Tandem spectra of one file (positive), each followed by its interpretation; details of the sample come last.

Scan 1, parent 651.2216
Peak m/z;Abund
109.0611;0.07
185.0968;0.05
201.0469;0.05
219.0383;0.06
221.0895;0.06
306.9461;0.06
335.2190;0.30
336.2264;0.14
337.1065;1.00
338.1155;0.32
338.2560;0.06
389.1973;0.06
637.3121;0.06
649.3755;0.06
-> Tentative composition C36H36NaO10+. tR 272 s.
Assigned peaks: 185.0968 C13H13O+

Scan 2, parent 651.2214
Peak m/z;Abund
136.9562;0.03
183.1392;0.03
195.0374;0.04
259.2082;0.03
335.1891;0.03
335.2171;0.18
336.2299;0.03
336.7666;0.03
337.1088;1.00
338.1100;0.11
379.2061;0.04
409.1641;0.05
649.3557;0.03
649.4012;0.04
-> Tentative composition C36H36NaO10+. tR 273 s.

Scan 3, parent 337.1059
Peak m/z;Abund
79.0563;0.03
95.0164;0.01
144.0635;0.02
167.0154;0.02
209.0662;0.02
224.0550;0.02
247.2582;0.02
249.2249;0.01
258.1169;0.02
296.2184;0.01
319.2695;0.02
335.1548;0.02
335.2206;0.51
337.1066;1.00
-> Tentative composition C18H18NaO5+. This ion alone may not settle the call. tR 276 s.

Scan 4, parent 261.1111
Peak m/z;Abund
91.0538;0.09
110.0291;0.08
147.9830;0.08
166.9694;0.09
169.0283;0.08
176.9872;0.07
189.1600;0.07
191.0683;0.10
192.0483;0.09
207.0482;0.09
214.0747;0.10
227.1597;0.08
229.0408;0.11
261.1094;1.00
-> Tentative composition C13H18NaO4+. This scan alone may not settle the call. tR 276 s.

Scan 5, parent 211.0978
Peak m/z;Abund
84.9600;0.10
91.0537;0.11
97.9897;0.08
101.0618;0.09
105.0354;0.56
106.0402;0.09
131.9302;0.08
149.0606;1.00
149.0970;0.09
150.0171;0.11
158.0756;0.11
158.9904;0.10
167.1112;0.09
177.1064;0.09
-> Likely formula C11H14O4 ([M+H]+, ion C11H15O4+). tR 278 s.
Assigned peaks: 91.0537 C7H7+ | 149.0606 C9H9O2+ (C2H6O2 lost) | 149.0970 C10H13O+ (CH2O3 lost)
Candidates for C11H14O4 [M+H]+, with the chance of each: 0.34 2-(2-Hydroxyethoxy)ethyl benzoate, O=C(OCCOCCO)c1ccccc1 | 0.66 other

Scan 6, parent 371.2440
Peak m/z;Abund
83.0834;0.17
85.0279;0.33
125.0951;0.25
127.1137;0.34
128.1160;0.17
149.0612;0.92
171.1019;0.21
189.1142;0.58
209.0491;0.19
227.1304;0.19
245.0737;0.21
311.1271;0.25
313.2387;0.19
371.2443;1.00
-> Tentative composition C20H35O6+. This scan alone may not settle the call. tR 288 s.
Assigned peaks: 85.0279 C4H5O2+ | 127.1137 C8H15O+ | 149.0612 C9H9O2+ | 171.1019 C9H15O3+ | 189.1142 C9H17O4+ | 227.1304 C12H19O4+ | 313.2387 C18H33O4+ (C2H2O2 lost) | 371.2443 C20H35O6+ (precursor)

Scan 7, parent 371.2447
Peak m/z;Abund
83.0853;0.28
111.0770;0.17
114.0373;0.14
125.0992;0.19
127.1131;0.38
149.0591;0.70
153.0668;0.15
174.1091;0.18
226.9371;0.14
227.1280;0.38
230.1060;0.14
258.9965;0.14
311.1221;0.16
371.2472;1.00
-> Tentative composition C20H35O6+. This scan alone may not settle the call. tR 290 s.

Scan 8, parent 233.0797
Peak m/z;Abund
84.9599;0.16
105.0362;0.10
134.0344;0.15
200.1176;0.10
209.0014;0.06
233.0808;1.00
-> Tentative composition C11H14NaO4+. This scan alone may not settle the call. tR 292 s.

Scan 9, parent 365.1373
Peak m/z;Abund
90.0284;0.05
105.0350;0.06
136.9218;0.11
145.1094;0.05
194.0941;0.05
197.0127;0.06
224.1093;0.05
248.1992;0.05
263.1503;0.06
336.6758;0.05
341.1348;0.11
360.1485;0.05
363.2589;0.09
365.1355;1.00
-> Tentative composition C20H22NaO5+. This scan alone may not settle the call. tR 293 s.

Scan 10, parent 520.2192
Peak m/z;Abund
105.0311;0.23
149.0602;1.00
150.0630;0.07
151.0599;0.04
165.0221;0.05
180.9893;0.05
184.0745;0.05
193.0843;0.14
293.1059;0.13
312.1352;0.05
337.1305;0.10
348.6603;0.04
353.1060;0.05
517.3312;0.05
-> Likely formula C26H30O10 ([M+NH4]+, ion C26H34NO10+). tR 293 s.
Assigned peaks: 149.0602 C9H9O2+ | 151.0599 C5H11O5+ | 293.1059 C18H15NO3+• | 337.1305 C17H21O7+
Candidates for C26H30O10 [M+NH4]+, with the chance of each: 0.23 O=C(CCC(=O)OCCOCCOC(=O)c1ccccc1)OCCOCCOC(=O)c1ccccc1 (in silico) | 0.77 other

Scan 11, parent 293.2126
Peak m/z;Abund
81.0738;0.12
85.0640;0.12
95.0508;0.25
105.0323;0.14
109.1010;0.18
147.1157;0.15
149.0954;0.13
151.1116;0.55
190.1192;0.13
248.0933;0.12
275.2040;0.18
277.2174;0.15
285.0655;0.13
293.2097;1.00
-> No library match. No confident formula. Neutral losses: H2O to 275.2040. Small ions: 95.0508 C6H7O+. tR 295 s.

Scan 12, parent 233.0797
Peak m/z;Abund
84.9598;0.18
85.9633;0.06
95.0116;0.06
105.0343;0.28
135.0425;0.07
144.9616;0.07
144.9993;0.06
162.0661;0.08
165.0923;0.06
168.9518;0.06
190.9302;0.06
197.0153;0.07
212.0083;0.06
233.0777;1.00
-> Tentative composition C11H14NaO4+. This scan alone may not settle the call. tR 296 s.

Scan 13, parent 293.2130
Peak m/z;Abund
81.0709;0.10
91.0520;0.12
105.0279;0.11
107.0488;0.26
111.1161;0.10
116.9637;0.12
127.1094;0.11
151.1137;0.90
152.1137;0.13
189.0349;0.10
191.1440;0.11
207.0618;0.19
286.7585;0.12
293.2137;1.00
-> The ion is C18H29O3+. This scan alone may not settle the call. tR 296 s.
Assigned peaks: 81.0709 C6H9+ | 107.0488 C7H7O+ | 151.1137 C10H15O+ | 191.1440 C13H19O+ | 293.2137 C18H29O3+ (precursor)

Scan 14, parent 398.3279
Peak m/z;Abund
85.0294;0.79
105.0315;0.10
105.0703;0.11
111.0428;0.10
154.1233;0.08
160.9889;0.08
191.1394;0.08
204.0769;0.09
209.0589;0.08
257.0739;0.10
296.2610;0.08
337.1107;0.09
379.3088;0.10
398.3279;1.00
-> Tentative composition C23H44NO4+. tR 297 s.
Assigned peaks: 85.0294 C4H5O2+ | 105.0703 C8H9+ | 154.1233 C9H16NO+ | 296.2610 C18H34NO2+ | 379.3088 C23H41NO3+• | 398.3279 C23H44NO4+ (precursor)

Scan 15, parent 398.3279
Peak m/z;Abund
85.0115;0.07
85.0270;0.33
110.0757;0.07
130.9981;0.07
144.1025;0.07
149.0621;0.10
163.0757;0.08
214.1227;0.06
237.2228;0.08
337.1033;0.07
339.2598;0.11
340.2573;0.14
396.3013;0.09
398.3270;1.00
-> The ion is C23H44NO4+. This scan alone may not settle the call. tR 298 s.

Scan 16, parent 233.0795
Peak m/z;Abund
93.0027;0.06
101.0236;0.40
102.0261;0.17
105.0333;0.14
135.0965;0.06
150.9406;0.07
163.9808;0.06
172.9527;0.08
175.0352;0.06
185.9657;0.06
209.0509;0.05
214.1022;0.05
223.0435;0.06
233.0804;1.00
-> Tentative composition C11H14NaO4+. This scan alone may not settle the call. tR 299 s.

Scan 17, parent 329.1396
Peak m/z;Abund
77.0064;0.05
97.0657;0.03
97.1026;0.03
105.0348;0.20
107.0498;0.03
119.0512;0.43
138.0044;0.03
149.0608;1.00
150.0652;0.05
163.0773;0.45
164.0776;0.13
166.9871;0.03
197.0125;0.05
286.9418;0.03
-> Likely formula C19H20O5 ([M+H]+, ion C19H21O5+). This scan alone may not settle the call. tR 303 s.
Assigned peaks: 105.0348 C7H5O+ | 149.0608 C9H9O2+ | 163.0773 C10H11O2+

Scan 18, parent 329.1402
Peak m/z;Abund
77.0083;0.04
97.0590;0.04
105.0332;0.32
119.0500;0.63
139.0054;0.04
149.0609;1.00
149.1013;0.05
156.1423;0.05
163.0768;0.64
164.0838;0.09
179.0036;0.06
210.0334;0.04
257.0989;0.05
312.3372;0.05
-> [M+H]+ of C19H20O5; best candidate, uncertain: 2-(2-benzoyloxyethoxy)ethyl 4-methylbenzoate, Cc1ccc(C(=O)OCCOCCOC(=O)c2ccccc2)cc1. tR 303 s.
Assigned peaks: 105.0332 C7H5O+ | 119.0500 C8H7O+ | 149.0609 C9H9O2+ | 163.0768 C10H11O2+ | 257.0989 C19H13O+ (H8O4 lost)
Candidates for C19H20O5 [M+H]+, with the chance of each: 0.59 2-(2-benzoyloxyethoxy)ethyl 4-methylbenzoate, Cc1ccc(C(=O)OCCOCCOC(=O)c2ccccc2)cc1 | 0.41 other

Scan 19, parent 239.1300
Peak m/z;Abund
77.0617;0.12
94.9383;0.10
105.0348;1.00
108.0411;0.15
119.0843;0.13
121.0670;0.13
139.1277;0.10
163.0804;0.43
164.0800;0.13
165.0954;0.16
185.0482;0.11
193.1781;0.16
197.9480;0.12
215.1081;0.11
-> The ion is C13H19O4+. This scan alone may not settle the call. Some main peaks are unassigned, so the spectrum may be mixed. tR 304 s.

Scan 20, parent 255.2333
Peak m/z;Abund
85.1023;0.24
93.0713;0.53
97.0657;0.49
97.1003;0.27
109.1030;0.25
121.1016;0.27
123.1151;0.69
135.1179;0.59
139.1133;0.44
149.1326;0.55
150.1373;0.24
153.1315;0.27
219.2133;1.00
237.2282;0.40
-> The ion is C16H31O2+. tR 306 s.

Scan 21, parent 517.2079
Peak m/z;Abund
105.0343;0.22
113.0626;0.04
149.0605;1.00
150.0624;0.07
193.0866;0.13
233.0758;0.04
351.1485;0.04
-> Tentative composition C27H33O10+. This ion alone may not settle the call. tR 306 s.
Assigned peaks: 105.0343 C7H5O+ | 149.0605 C9H9O2+ | 193.0866 C11H13O3+

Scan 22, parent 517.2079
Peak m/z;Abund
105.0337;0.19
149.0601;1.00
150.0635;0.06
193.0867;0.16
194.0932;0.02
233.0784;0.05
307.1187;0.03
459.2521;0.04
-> Tentative composition C27H33O10+. tR 308 s.
Assigned peaks: 105.0337 C7H5O+ | 149.0601 C9H9O2+ | 193.0867 C11H13O3+
Candidates for C27H32O10 [M+H]+, with the chance of each: 0.15 O=C(CCCC(=O)OCCOCCOC(=O)c1ccccc1)OCCOCCOC(=O)c1ccccc1 (in silico) | 0.03 CC(C)(C(=O)OCCOCCOC(=O)c1ccccc1)C(=O)OCCOCCOC(=O)c1ccccc1 (in silico) | 0.82 other

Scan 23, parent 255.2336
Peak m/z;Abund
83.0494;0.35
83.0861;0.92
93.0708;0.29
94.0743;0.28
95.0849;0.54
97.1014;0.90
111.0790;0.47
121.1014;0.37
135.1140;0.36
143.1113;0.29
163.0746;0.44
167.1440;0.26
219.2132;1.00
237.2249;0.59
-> The ion is C16H31O2+. tR 309 s.

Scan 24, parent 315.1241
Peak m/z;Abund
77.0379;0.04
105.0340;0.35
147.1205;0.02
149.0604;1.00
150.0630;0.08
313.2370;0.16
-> [M+H]+ of C18H18O5, probably Diethylene glycol dibenzoate, O=C(OCCOCCOC(=O)c1ccccc1)c1ccccc1. This scan alone may not settle the call. tR 312 s.
Assigned peaks: 77.0379 C6H5+ phenyl | 105.0340 C7H5O+ benzoyl | 149.0604 C9H9O2+ (*CCOC(=O)c1ccccc1)
Candidates for C18H18O5 [M+H]+, with the chance of each: 0.87 Diethylene glycol dibenzoate, O=C(OCCOCCOC(=O)c1ccccc1)c1ccccc1 | 0.13 other

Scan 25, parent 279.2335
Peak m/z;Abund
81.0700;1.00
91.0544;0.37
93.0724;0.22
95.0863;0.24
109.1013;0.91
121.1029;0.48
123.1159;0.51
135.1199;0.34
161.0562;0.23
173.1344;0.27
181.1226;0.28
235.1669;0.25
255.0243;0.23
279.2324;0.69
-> The ion is C18H31O2+. tR 313 s.

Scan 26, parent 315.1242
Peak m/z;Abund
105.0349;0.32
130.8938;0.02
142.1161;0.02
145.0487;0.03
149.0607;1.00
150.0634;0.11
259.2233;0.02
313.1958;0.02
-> [M+H]+ of C18H18O5, probably Diethylene glycol dibenzoate, O=C(OCCOCCOC(=O)c1ccccc1)c1ccccc1. This scan alone may not settle the call. tR 320 s.
Assigned peaks: 105.0349 C7H5O+ benzoyl | 149.0607 C9H9O2+ (*CCOC(=O)c1ccccc1)
Candidates for C18H18O5 [M+H]+, with the chance of each: 0.87 Diethylene glycol dibenzoate, O=C(OCCOCCOC(=O)c1ccccc1)c1ccccc1 | 0.13 other

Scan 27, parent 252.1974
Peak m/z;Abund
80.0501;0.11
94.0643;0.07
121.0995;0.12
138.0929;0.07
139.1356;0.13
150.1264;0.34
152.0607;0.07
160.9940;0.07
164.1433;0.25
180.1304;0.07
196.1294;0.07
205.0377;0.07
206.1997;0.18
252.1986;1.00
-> The ion is C15H26NO2+. This scan alone may not settle the call. tR 322 s.

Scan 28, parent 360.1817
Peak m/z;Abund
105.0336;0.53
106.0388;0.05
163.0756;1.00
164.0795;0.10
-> [M+NH4]+ of C20H22O5; probably Di(propylene glycol) dibenzoate, CC(COCC(C)OC(=O)c1ccccc1)OC(=O)c1ccccc1 or a near isomer. Likely class: Benzene and substituted derivatives. tR 323 s.
Assigned peaks: 105.0336 C7H5O+ | 163.0756 C10H11O2+
Candidates for C20H22O5 [M+NH4]+, with the chance of each: 0.31 Di(propylene glycol) dibenzoate, CC(COCC(C)OC(=O)c1ccccc1)OC(=O)c1ccccc1 | 0.14 2-(2-benzoyloxypropoxy)propyl benzoate, CC(COC(=O)c1ccccc1)OCC(C)OC(=O)c1ccccc1 | 0.06 2-(1-benzoyloxypropan-2-yloxy)propyl benzoate, CC(COC(=O)c1ccccc1)OC(C)COC(=O)c1ccccc1 | 0.04 3-(3-benzoyloxypropoxy)propyl benzoate, O=C(OCCCOCCCOC(=O)c1ccccc1)c1ccccc1 | 0.45 other

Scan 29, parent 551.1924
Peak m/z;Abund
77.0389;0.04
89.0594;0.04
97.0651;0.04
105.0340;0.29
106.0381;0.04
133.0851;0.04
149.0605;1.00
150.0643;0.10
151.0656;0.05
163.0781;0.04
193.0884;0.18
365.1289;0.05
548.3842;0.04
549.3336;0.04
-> Likely formula C30H30O10 ([M+H]+, ion C30H31O10+). tR 324 s.
Assigned peaks: 89.0594 C4H9O2+ | 97.0651 C6H9O+ | 105.0340 C7H5O+ | 149.0605 C9H9O2+ | 193.0884 C11H13O3+
Candidates for C30H30O10 [M+H]+, with the chance of each: 0.19 O=C(OCCOCCOC(=O)c1ccccc1C(=O)OCCOCCOC(=O)c1ccccc1)c1ccccc1 (in silico) | 0.81 other

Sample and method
Organism or sample type: Homo sapiens
Acquired on: maXis
Run details: extract: ethanol extraction; recent antibiotic use: <1 month; material: stool
Title: CMI - UVA Fecal Metabolomics 10.11.2018
MassIVE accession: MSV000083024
